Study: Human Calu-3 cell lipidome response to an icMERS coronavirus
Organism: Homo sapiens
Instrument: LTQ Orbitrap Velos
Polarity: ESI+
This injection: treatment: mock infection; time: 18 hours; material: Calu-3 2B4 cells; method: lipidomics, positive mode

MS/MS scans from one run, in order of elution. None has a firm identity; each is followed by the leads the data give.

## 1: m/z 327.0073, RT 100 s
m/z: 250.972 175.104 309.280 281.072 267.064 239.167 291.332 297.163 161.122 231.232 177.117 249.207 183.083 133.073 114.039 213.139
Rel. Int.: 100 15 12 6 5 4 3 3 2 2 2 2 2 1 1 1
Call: Composition C9H19Cl3O4P+; not identified further. A better scan would help confirm this. Some main peaks are unassigned, so the spectrum may be mixed.

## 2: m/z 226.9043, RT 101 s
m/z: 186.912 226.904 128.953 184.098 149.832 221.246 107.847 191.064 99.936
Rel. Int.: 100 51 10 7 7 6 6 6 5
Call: Reads as inorganic or metal-containing ion. Estimated probability 0.65.

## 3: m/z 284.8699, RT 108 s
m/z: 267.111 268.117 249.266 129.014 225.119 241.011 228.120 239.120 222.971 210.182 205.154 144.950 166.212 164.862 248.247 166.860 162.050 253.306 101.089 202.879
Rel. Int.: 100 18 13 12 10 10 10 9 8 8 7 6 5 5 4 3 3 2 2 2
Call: Reads as inorganic or metal-containing ion. A better scan would help confirm this. Estimated probability 0.78.

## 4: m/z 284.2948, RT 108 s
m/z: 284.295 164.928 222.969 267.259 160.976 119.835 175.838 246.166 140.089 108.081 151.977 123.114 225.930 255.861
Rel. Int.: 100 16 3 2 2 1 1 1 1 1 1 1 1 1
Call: Tentative composition C18H38NO+. A better scan would help confirm this.

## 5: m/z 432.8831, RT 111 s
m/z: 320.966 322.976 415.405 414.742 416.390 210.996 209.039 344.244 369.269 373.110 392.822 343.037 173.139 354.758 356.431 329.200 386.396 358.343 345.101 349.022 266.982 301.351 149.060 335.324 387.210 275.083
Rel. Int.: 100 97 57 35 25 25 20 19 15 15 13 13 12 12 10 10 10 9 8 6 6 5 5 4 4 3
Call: Reads as inorganic or metal-containing ion. A better scan would help confirm this. Estimated probability 0.53.

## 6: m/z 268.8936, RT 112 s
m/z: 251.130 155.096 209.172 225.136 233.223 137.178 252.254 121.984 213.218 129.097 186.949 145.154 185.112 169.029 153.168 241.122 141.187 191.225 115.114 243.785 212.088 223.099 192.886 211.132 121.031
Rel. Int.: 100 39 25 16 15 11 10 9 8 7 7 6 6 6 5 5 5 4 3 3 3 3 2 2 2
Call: Reads as inorganic or metal-containing ion. A better scan would help confirm this. Estimated probability 0.67.

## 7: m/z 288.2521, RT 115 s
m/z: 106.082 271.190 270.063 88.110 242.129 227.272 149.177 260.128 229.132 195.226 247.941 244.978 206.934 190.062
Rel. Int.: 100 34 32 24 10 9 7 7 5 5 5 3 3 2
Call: Tentative composition C16H34NO3+. Some main peaks are unassigned, so the spectrum may be mixed.

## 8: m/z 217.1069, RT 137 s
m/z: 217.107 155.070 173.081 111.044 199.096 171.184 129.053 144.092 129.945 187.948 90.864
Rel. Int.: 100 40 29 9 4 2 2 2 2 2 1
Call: Tentative composition C10H17O5+. The call may need more than this one scan. Estimated probability 0.51.
Peaks: 111.044: C6H7O2+ loss of C4H10O3; 155.070: C8H11O3+ loss of C2H6O2; 173.081: C8H13O4+ loss of C2H4O; 199.096: C10H15O4+ loss of H2O; 217.107: C10H17O5+ (precursor)
Ranked candidates: bis(2-hydroxyethyl) hexanedioate, O=C(CCCCC(=O)OCCO)OCCO as [M+H-H2O]+ 0.06; Lactone G (AA-DEG), O=C1CCCCC(=O)OCCOCCO1 as [M+H]+ 0.06; 6-[2-(2-hydroxyethoxy)ethoxy]-6-oxohexanoic acid, O=C(O)CCCCC(=O)OCCOCCO as [M+H-H2O]+ 0.04; something else 0.84

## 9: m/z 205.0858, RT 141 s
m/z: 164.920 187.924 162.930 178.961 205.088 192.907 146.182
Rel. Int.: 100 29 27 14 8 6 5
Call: Reads as inorganic or metal-containing ion. Estimated probability 0.80.

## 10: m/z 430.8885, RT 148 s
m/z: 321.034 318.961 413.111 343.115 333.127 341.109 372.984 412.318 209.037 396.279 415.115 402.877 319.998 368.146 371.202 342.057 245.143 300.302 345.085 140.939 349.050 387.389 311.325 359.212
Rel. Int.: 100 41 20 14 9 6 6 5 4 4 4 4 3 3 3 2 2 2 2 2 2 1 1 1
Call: Reads as inorganic or metal-containing ion. A better scan would help confirm this. Estimated probability 0.78.

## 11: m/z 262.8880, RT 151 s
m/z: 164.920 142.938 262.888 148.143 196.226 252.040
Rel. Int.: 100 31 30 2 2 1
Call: Reads as inorganic or metal-containing ion. Estimated probability 0.65.

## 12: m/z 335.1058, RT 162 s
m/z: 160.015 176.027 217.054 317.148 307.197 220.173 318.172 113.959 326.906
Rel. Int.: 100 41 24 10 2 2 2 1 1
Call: Tentative composition C16H19N2O4S+. A better scan would help confirm this. Estimated probability 0.68.
Ranked candidates for C16H18N2O4S [M+H]+: Penicillin G, CC1(C)SC2C(NC(=O)Cc3ccccc3)C(=O)N2C1C(=O)O 0.12; something else 0.88

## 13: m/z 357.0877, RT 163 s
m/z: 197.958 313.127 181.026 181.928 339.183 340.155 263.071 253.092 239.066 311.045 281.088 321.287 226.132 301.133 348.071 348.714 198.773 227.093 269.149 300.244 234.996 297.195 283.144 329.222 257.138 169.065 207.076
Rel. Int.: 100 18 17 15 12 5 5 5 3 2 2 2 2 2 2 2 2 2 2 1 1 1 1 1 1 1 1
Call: Composition C16H18N2NaO4S+; not identified further. A better scan would help confirm this. Some main peaks are unassigned, so the spectrum may be mixed.

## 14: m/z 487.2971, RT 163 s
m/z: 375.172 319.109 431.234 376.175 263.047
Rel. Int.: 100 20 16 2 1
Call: [M+H]+ of C29H43O4P; best candidate, uncertain: CC(C)(C)c1cc2c(c(C(C)(C)C)c1)OP(=O)(O)Oc1c(cc(C(C)(C)C)cc1C(C)(C)C)C2. Class: Organic phosphoric acids and derivatives. Estimated probability 0.54.
Peaks: 319.109: C17H20O4P+ loss of C12H24; 375.172: C21H28O4P+ loss of C8H16; 431.234: C25H36O4P+ loss of C4H8
Ranked candidates for C29H43O4P [M+H]+: CC(C)(C)c1cc2c(c(C(C)(C)C)c1)OP(=O)(O)Oc1c(cc(C(C)(C)C)cc1C(C)(C)C)C2 0.54; CC(C)(C)c1ccc2c(C(C)(C)C)c1Cc1c(C(C)(C)C)ccc(c1C(C)(C)C)OP(=O)(O)O2 0.04; COP1(=O)Oc2c(cc(C(C)(C)C)cc2C(C)(C)C)-c2cc(C(C)(C)C)cc(C(C)(C)C)c2O1 0.04; CC(C)(C)c1cc2c(c(C(C)(C)C)c1)Cc1c(cc(C(C)(C)C)cc1C(C)(C)C)OP(=O)(O)O2 0.04; something else 0.34

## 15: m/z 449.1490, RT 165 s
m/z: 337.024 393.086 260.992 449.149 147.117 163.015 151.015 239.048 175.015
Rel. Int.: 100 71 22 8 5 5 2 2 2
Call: [M+H]+ of C19H30O8P2; best candidate, uncertain: CC(C)(C)c1ccc(OP2(=O)OCC3(COP(=O)(O)OC3)CO2)c(C(C)(C)C)c1. Estimated probability 0.52.
Peaks: 147.117: C11H15+; 163.015: C5H8O4P+; 260.992: C5H11O8P2+ loss of C14H20; 337.024: C11H15O8P2+ loss of C8H16; 393.086: C15H23O8P2+ loss of C4H8; 449.149: C19H31O8P2+ (precursor)
Ranked candidates for C19H30O8P2 [M+H]+: CC(C)(C)c1ccc(OP2(=O)OCC3(COP(=O)(O)OC3)CO2)c(C(C)(C)C)c1 0.52; something else 0.48

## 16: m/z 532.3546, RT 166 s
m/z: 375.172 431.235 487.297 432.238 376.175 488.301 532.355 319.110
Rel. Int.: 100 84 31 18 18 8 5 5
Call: Neutral losses: C2H7N to 487.297. Formula candidates: C31H51NO4P+ (score 0.67, explains 70%). The first would be C31H50NO4P as [M+H]+. Assuming C31H51NO4P+: fragments: 487.297 C29H44O4P+, 431.235 C25H36O4P+, 375.172 C21H28O4P+, 319.110 C17H20O4P+.

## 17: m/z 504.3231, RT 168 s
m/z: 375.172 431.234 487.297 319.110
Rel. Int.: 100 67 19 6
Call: Tentative composition C29H47NO4P+. Estimated probability 0.59.
Peaks: 319.110: C17H20O4P+ loss of C12H27N; 375.172: C21H28O4P+ loss of C8H19N; 431.234: C25H36O4P+ loss of C4H11N; 487.297: C29H44O4P+ loss of NH3
Ranked candidates for C29H43O4P [M+NH4]+: CC(C)(C)c1cc2c(c(C(C)(C)C)c1)OP(=O)(O)Oc1c(cc(C(C)(C)C)cc1C(C)(C)C)C2 0.47; something else 0.53

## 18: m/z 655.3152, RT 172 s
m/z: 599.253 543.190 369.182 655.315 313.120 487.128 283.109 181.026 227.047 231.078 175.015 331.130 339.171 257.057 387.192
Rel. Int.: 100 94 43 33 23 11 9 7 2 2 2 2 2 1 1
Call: Neutral losses: C4H8 to 599.253. Formula candidates: C40H44N2NaO5+ (score 0.15, explains 100%).

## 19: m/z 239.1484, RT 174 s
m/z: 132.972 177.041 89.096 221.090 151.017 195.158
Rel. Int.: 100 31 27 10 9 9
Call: Composition C10H23O6+; not identified further. A better scan would help confirm this. Some main peaks are unassigned, so the spectrum may be mixed.
